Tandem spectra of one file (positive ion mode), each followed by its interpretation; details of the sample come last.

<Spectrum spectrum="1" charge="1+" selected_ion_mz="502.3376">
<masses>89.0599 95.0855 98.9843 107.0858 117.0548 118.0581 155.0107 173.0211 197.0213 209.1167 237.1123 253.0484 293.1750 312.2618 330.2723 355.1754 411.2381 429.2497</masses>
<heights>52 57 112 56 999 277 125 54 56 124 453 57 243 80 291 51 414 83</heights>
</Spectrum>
Assigned ions: 237.1123 C13H17O4+, 209.1167 C12H17O3+, 117.0548 C5H9O3+. Best ion formula, uncertain: C26H48NO8+. (p = 0.78). RT = 607 s

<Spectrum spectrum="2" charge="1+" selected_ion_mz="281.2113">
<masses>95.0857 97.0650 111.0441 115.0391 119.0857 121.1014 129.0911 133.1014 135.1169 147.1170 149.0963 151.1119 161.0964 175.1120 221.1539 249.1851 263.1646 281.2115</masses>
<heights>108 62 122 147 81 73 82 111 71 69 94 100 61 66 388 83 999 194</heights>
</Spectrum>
Composition C17H29O3+; not identified further. RT = 580 s

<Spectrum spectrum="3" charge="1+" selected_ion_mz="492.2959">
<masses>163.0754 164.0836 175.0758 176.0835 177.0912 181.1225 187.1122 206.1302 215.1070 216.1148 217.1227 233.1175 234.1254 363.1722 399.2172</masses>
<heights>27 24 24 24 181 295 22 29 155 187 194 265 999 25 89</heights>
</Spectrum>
Ion C27H42NO7+, likely [M+NH4]+ of C27H38O7; structure open. (p = 0.76). RT = 612 s

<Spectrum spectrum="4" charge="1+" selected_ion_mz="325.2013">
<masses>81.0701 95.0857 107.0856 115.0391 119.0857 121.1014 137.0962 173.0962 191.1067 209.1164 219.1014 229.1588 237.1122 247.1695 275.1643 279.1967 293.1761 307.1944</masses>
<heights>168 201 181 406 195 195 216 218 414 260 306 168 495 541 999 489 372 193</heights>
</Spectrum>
Ion C18H29O5+, likely [M+H]+ of C18H28O5; structure open. (p = 0.88). RT = 591 s

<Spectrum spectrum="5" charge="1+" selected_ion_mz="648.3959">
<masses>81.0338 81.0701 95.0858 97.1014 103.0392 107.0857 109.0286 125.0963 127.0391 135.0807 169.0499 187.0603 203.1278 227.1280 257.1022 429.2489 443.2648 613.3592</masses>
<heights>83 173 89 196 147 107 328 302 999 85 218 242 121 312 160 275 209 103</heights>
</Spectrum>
Ion C32H58NO12+, likely [M+NH4]+ of C32H54O12; structure open. (p = 0.90). RT = 626 s

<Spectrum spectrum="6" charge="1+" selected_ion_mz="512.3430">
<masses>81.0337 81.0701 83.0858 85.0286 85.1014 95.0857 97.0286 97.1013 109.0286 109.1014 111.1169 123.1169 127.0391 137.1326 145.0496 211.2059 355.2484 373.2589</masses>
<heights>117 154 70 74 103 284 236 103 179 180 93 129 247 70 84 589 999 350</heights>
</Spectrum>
Small ions: 127.0391 C6H7O3+, 97.0286 C5H5O2+, 95.0857 C7H11+. RT = 580 s

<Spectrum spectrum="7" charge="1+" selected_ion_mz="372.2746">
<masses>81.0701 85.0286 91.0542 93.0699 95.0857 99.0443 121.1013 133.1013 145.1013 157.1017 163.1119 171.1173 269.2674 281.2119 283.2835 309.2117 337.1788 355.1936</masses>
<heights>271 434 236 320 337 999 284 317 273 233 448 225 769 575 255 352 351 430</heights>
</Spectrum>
Main product ions: 281.2119 C17H29O3+, 99.0443 C5H7O2+. Best ion formula, uncertain: C20H38NO5+. (p = 0.81). RT = 581 s

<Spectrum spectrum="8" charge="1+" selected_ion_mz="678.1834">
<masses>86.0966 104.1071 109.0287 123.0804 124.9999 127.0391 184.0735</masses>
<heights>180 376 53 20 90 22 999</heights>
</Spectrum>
Small ions: 109.0287 C6H5O2+, 104.1071 C5H14NO+, 86.0966 C5H12N+. Commonly read as 104.1071 (choline), though other structures fit. RT = 577 s

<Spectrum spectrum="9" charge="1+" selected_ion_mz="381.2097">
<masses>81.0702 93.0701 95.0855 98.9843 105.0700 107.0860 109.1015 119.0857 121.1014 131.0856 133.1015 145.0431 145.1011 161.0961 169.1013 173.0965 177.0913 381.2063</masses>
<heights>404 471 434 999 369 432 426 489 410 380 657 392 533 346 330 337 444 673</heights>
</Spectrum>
Small ions: 145.1011 C11H13+, 133.1015 C10H13+, 119.0857 C9H11+. RT = 609 s

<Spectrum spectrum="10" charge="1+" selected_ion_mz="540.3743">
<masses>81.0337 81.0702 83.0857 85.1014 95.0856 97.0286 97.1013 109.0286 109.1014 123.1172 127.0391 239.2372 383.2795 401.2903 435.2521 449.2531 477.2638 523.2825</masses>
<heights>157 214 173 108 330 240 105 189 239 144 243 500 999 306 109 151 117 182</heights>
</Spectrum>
Ion C26H54NO10+, likely [M+NH4]+ of C26H50O10; structure open. (p = 0.95). RT = 614 s

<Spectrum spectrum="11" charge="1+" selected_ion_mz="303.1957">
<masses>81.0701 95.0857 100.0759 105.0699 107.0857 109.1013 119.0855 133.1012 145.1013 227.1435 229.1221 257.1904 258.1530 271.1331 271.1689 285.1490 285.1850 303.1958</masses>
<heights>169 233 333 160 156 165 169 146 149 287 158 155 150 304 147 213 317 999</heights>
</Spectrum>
Peaks explained: 285.1850 C19H25O2+, 227.1435 C16H19O+, 119.0855 C9H11+, 95.0857 C7H11+. Composition C19H27O3+; not identified further. (p = 1.00). RT = 599 s

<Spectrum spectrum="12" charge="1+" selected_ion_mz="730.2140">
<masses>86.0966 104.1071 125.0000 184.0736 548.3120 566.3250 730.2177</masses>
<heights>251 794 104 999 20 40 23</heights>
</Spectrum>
Small ions: 104.1071 C5H14NO+, 86.0966 C5H12N+. Commonly read as 104.1071 (choline), though other structures fit. RT = 605 s

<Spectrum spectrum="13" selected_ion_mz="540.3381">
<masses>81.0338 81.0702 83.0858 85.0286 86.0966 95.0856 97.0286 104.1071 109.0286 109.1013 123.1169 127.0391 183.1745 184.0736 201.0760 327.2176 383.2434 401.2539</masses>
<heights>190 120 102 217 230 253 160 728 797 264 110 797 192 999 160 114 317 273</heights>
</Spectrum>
Small ions: 127.0391 C6H7O3+, 109.0286 C6H5O2+, 104.1071 C5H14NO+. Commonly read as 104.1071 (choline), though other structures fit. RT = 578 s

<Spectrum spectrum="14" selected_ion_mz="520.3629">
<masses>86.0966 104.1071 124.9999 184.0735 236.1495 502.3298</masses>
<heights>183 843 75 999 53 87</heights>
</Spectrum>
Tentative formulas, best first: C30H50NO6+ 0.50. If C30H50NO6+: main product ions: 236.1495 C10H22NO5+, 104.1071 C5H14NO+, 86.0966 C5H12N+. RT = 591 s

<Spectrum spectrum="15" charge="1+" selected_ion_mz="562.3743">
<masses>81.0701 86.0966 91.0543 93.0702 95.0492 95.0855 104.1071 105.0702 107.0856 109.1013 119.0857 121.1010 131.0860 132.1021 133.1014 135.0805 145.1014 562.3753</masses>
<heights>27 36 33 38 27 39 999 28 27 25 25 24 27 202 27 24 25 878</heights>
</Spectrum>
Best ion formula, uncertain: C32H52NO7+. (p = 0.85). RT = 589 s

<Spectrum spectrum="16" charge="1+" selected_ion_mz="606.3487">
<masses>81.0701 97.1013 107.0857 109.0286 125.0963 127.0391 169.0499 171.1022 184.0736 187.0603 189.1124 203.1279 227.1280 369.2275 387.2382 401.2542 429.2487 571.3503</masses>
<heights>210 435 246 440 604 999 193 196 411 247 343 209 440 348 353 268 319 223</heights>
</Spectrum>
Small ions: 127.0391 C6H7O3+, 125.0963 C8H13O+, 109.0286 C6H5O2+. RT = 597 s

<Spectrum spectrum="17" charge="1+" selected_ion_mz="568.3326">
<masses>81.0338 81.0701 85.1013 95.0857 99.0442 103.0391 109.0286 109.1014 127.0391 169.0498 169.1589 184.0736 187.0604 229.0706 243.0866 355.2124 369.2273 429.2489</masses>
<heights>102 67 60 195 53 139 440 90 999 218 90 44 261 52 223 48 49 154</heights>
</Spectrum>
Fragment formulas: 243.0866 C11H15O6+, 187.0604 C8H11O5+, 127.0391 C6H7O3+, 109.0286 C6H5O2+. Tentatively CCCCCCCCCCCC(=O)OC1C(O)C(COC(C)=O)OC(OCC(O)C(O)CO)C1OC(C)=O or a related isomer (C26H46O12, [M+NH4]+). Class: Saccharolipids. (p = 0.52). RT = 582 s

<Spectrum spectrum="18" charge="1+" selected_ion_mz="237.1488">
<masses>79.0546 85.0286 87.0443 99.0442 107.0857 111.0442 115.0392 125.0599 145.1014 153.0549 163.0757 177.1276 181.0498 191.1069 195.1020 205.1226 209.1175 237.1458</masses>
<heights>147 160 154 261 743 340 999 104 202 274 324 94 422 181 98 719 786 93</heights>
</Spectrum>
Assigned ions: 209.1175 C12H17O3+, 115.0392 C5H7O3+. A weak lead: FA 13:4;O methyl ester, C14H20O3, [M+H]+. (p = 0.79). RT = 600 s

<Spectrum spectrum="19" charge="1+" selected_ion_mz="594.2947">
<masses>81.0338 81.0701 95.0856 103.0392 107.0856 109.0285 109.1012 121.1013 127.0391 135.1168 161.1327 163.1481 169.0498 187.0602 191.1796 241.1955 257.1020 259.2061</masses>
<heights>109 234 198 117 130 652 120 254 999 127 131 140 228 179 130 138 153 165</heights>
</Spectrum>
Best ion formula, uncertain: C27H48NO11S+. (p = 0.54). RT = 590 s

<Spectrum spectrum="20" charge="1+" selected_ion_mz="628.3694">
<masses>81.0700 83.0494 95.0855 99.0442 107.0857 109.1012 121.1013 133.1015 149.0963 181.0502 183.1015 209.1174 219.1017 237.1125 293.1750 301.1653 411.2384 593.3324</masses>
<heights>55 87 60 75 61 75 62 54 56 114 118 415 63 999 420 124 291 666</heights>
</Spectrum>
Ion C32H54NO11+, likely [M+NH4]+ of C32H50O11; structure open. (p = 0.82). RT = 624 s

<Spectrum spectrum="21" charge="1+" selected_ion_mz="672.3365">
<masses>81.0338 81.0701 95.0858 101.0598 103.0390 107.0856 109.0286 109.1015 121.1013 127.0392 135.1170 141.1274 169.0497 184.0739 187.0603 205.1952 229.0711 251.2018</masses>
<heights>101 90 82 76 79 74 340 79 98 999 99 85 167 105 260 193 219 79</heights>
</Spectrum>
Tentative formulas, best first: C29H55NO14P+ 0.38. Small ions: 169.0497 C8H9O4+, 127.0392 C6H7O3+, 109.0286 C6H5O2+. RT = 593 s

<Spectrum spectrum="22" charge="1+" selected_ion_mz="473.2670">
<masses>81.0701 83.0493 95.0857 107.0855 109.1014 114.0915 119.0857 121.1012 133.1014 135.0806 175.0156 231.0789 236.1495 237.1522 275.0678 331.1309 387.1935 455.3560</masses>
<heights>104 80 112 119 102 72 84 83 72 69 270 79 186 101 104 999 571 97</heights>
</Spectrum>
Small ions: 107.0855 C8H11+, 95.0857 C7H11+, 81.0701 C6H9+. RT = 598 s

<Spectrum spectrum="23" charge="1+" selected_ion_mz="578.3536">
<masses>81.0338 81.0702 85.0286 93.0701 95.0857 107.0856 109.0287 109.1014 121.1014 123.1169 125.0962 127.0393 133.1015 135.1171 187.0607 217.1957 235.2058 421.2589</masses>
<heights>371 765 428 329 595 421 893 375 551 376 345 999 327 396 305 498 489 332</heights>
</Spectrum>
Ion C28H52NO11+, likely [M+NH4]+ of C28H48O11; structure open. (p = 0.83). RT = 593 s

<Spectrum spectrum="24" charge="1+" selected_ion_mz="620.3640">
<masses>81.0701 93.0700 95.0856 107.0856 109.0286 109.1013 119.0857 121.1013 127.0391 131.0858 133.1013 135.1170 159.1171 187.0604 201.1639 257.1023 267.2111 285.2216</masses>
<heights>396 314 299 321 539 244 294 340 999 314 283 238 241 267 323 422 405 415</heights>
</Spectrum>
Best ion formula, uncertain: C30H54NO12+. (p = 0.78). RT = 612 s

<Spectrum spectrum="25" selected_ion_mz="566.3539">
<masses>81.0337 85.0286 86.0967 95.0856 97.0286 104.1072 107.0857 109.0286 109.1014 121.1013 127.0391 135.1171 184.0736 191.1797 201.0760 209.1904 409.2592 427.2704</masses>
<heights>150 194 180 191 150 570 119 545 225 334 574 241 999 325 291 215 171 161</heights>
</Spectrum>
Small ions: 127.0391 C6H7O3+, 109.0286 C6H5O2+, 104.1072 C5H14NO+. Commonly read as 104.1072 (choline), though other structures fit. RT = 594 s

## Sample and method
Source given for the study: Ocean Environmental Samples
Instrument: Q Exactive
Method: Q Exactive LC-MS
Dataset: 220420 PlumesBlooms EnvMetabOrbi
